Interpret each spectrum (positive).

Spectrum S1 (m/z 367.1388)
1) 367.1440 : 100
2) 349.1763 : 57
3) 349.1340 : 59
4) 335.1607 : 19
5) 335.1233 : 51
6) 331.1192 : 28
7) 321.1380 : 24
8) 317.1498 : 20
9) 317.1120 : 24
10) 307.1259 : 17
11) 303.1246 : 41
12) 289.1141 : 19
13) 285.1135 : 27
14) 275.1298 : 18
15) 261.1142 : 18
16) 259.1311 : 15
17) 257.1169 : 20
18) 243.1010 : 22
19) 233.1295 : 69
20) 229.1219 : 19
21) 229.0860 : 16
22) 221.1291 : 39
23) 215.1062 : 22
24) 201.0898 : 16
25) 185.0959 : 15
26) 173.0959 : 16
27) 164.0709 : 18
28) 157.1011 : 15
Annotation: Fragment formulas: 257.1169 C16H17O3+, 243.1010 C15H15O3+, 229.1219 C15H17O2+, 215.1062 C14H15O2+. Likely formula C18H22O8 ([M+H]+, ion C18H23O8+). Elutes at 3.9 min.

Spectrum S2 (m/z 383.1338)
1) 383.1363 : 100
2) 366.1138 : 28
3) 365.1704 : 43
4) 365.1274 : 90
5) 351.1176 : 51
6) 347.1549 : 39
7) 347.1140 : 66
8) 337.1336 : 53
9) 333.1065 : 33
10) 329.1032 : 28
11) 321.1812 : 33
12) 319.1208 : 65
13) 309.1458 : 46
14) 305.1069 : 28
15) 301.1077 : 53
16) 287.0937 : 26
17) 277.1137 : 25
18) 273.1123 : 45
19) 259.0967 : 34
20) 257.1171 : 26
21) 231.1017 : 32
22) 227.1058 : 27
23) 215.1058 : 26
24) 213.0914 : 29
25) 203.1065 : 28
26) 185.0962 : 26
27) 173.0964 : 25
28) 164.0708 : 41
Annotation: Precursor loses 3 H2O to 329.1032. No formula scored well. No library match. Elutes at 3.6 min.

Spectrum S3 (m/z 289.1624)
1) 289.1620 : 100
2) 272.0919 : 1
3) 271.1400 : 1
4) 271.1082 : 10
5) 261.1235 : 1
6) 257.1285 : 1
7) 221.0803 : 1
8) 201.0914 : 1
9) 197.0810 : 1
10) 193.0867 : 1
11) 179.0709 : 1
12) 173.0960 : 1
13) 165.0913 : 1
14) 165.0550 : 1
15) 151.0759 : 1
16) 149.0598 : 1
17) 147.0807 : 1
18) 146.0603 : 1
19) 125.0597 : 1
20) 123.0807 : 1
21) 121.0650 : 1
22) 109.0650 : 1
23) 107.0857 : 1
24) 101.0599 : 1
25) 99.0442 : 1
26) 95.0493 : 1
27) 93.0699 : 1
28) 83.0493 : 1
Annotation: Ion formula C12H26NaO6+; adduct and structure open. This ion alone may not settle the call. Elutes at 3.6 min.

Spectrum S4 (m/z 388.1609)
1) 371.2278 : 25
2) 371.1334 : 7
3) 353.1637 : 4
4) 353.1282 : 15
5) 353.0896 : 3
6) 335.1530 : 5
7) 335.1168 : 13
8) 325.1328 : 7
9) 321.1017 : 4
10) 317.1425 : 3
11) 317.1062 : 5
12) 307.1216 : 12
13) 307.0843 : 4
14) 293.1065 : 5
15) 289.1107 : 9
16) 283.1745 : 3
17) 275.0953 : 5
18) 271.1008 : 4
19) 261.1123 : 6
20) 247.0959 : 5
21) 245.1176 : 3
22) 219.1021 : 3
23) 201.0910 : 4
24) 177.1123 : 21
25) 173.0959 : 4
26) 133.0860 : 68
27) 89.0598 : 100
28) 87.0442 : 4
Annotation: Likely formula C17H22O9 ([M+NH4]+, ion C17H26NO9+). Likely class: Prenol lipids. A better scan would help confirm this. Elutes at 3.7 min.

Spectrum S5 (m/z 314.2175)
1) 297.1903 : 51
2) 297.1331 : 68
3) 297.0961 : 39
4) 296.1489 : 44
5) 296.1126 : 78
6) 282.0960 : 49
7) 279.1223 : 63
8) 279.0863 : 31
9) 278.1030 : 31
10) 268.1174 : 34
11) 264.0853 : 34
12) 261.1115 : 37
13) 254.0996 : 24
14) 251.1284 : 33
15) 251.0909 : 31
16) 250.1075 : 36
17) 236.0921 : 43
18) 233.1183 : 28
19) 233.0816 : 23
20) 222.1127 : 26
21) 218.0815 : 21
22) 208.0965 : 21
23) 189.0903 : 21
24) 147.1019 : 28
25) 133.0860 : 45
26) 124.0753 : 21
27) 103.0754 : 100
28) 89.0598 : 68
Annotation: Precursor loses NH3 to 297.1903. Fragment formulas: 103.0754 C5H11O2+, 89.0598 C4H9O2+. Ion formula C13H32NO7+; adduct and structure open. Some main peaks are unassigned, so the spectrum may be mixed. Elutes at 3.7 min.

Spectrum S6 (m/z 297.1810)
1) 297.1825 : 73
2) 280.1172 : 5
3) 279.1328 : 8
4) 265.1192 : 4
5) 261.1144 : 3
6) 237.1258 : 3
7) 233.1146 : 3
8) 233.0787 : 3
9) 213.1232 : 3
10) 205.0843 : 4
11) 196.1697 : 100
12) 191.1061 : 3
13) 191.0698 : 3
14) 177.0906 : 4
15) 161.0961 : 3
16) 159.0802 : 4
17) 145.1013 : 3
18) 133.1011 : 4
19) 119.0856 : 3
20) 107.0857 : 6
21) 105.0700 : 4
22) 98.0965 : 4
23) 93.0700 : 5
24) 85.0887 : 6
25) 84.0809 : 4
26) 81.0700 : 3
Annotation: Fragments with one fitting formula: 107.0857 C8H11+. Candidate ion formulas, none certain: C15H25N2O4+ (score 0.31, explains 67%). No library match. Elutes at 3.5 min.

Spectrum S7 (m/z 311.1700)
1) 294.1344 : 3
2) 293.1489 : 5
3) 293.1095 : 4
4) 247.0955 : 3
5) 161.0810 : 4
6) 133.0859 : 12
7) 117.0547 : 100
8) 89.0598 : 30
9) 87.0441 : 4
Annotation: Peaks explained: 117.0547 C5H9O3+, 89.0598 C4H9O2+. Tentatively COC(=O)COCCOCCOCCOCCOCCO or a related isomer (C13H26O8, [M+H]+). Elutes at 3.8 min.
Ranked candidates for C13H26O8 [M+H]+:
  COC(=O)COCCOCCOCCOCCOCCO: 0.21
  not listed: 0.79

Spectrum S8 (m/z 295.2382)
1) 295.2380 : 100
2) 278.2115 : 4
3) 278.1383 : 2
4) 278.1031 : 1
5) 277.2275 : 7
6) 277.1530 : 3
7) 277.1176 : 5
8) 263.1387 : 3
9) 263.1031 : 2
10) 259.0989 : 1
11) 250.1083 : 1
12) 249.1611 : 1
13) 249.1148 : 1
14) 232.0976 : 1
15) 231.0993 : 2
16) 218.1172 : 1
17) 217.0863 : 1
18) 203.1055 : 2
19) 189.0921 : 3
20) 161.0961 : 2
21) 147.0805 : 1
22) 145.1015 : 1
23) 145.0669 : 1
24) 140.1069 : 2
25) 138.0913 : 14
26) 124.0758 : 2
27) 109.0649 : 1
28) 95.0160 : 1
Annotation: Precursor loses NH3 to 278.2115, H2O to 277.2275. Fragments: 278.2115 C17H28NO2+, 277.2275 C17H29N2O+, 161.0961 C11H13O+, 140.1069 C8H14NO+, 138.0913 C8H12NO+, 124.0758 C7H10NO+. Best ion formula, uncertain: C17H31N2O2+. Elutes at 3.7 min.

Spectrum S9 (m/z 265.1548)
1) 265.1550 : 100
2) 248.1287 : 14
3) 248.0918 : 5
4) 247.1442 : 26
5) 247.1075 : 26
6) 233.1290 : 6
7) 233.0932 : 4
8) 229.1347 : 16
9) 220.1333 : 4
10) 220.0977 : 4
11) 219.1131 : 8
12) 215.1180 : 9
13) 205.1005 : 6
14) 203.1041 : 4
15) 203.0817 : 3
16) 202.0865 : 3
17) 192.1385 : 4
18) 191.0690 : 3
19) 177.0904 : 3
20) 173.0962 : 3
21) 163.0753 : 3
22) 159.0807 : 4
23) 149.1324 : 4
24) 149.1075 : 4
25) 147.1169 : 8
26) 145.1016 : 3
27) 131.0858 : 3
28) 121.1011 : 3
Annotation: Precursor loses NH3 to 248.1287, H2O to 247.1442, 2 H2O to 229.1347, C2H6O to 219.1131. Main product ions: 248.1287 C14H18NO3+, 247.1442 C14H19N2O2+, 215.1180 C13H15N2O+. Ion formula C14H21N2O3+; adduct and structure open. Elutes at 3.6 min.

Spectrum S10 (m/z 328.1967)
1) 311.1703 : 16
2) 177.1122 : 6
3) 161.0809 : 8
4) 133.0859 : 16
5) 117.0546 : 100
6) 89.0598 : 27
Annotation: Precursor loses NH3 to 311.1703. [M+NH4]+ of C13H26O8, probably COC(=O)COCCOCCOCCOCCOCCO. Likely class: Carboxylic acids and derivatives. Elutes at 3.8 min.
Ranked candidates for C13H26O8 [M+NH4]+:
  COC(=O)COCCOCCOCCOCCOCCO: 0.73
  not listed: 0.27

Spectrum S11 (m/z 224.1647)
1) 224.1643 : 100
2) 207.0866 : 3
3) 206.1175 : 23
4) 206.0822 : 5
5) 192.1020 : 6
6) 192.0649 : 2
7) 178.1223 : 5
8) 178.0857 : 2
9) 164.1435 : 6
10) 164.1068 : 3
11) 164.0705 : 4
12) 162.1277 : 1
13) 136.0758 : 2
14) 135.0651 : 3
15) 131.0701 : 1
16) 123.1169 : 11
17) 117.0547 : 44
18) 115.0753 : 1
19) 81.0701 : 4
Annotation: Precursor loses C2H6O to 178.1223, C2H4O2 to 164.1435. Best ion formula, uncertain: C13H22NO2+. This spectrum alone may not be enough to confirm it. Elutes at 3.5 min.

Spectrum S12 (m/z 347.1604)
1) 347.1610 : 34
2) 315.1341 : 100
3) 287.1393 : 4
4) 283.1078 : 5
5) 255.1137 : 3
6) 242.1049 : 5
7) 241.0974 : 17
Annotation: Precursor loses CH4O to 315.1341. Fragment formulas: 315.1341 C17H19N2O4+, 241.0974 C14H13N2O2+. Tentatively COc1cc(-c2nc3c(n2O)C(=O)CC(C)(C)C3)cc(OC)c1OC or a related isomer (C18H22N2O5, [M+H]+). Elutes at 3.8 min.

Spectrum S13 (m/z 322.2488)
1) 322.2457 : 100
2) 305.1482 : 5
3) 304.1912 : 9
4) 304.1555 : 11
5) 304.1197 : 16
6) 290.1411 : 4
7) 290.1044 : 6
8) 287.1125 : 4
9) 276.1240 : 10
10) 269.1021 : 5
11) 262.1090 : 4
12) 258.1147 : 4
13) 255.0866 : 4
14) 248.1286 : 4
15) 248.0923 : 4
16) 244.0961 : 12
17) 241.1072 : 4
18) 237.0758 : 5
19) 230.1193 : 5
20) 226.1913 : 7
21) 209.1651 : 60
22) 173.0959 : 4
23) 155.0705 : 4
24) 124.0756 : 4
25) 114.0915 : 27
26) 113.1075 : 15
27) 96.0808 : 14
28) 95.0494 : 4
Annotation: Fragments with one fitting formula: 124.0756 C7H10NO+, 114.0915 C6H12NO+, 113.1075 C6H13N2+, 96.0808 C6H10N+, 95.0494 C6H7O+. Candidate ion formulas, none certain: C18H32N3O2+ (score 0.19, explains 41%). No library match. Elutes at 3.8 min.

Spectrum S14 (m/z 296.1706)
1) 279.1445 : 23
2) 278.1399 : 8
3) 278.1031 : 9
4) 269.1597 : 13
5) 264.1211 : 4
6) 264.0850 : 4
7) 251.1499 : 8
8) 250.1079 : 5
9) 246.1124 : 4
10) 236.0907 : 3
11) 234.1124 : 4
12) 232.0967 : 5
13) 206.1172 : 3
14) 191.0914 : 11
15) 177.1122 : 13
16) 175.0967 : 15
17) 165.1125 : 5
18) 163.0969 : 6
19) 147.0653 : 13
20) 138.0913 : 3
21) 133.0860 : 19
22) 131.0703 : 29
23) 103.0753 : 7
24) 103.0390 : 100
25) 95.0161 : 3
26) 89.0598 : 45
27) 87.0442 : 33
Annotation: Precursor loses NH3 to 279.1445, HCN to 269.1597. Fragments: 279.1445 C12H23O7+, 133.0860 C6H13O3+, 131.0703 C6H11O3+, 103.0390 C4H7O3+, 89.0598 C4H9O2+, 87.0442 C4H7O2+. Tentatively 1,4,7,10,13,16-hexaoxacyclooctadecan-2-one, O=C1COCCOCCOCCOCCOCCO1 (C12H22O7, [M+NH4]+). Elutes at 3.7 min.
Ranked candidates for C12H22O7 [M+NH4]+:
  1,4,7,10,13,16-hexaoxacyclooctadecan-2-one, O=C1COCCOCCOCCOCCOCCO1: 0.65
  not listed: 0.35

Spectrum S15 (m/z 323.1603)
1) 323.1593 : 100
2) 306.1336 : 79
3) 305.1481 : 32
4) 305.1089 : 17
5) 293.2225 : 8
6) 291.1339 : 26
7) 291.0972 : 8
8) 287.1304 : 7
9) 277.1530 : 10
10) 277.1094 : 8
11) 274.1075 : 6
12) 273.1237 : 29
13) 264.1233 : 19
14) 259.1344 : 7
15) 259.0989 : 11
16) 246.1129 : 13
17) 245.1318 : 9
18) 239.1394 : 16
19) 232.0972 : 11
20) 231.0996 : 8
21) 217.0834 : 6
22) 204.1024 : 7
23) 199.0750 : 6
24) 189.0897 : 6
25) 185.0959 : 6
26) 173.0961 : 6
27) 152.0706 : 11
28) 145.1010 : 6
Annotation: Precursor loses NH3 to 306.1336, CH4O to 291.1339, C3H9NO2 to 232.0972. Best ion formula, uncertain: C16H23N2O5+. Elutes at 3.8 min.

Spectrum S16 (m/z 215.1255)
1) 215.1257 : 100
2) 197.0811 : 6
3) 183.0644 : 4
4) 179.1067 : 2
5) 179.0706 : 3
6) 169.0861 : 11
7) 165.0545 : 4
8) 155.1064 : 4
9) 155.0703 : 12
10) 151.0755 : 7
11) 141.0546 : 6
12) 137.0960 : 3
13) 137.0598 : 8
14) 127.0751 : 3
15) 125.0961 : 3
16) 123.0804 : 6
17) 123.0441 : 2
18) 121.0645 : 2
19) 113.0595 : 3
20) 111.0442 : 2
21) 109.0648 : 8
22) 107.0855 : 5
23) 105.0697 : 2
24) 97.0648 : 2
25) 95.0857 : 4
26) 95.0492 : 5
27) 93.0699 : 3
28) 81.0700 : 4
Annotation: Ion formula C9H20NaO4+; adduct and structure open. This ion alone may not settle the call. Elutes at 3.5 min.

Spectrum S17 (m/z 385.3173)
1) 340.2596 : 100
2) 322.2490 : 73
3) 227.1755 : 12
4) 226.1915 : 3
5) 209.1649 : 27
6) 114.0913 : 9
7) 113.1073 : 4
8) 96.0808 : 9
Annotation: Precursor loses C2H7N to 340.2596. Candidate ion formulas, none certain: C20H41N4O3+ (score 0.81, explains 100%). Top candidate: [M+H]+ of C20H40N4O3. Assuming C20H41N4O3+: assigned ions: 340.2596 C18H34N3O3+, 322.2490 C18H32N3O2+, 209.1649 C12H21N2O+. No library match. Elutes at 3.8 min.

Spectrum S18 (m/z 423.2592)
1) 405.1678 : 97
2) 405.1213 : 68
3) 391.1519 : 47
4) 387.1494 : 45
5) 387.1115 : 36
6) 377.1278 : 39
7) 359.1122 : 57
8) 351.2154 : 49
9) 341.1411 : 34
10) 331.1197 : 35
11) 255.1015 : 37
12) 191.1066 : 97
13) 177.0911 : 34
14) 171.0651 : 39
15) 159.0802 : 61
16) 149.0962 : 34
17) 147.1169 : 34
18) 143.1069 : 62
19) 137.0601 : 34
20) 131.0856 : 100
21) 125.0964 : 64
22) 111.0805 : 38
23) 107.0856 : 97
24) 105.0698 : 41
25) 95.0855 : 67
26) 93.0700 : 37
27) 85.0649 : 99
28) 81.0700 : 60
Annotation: Peaks explained: 131.0856 C10H11+, 107.0856 C8H11+, 85.0649 C5H9O+. Best ion formula, uncertain: C20H39O9+. Elutes at 3.7 min.

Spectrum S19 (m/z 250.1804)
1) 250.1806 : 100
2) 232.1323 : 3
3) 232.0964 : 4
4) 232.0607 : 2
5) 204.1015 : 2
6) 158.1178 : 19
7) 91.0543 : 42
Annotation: Likely formula C15H23NO2 ([M+H]+, ion C15H24NO2+). A better scan would help confirm this. Elutes at 3.6 min.

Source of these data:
Source given for the study: environmental samples
MS platform: Q Exactive
Extract: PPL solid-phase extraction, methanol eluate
Setting: dark incubation experiment
Material: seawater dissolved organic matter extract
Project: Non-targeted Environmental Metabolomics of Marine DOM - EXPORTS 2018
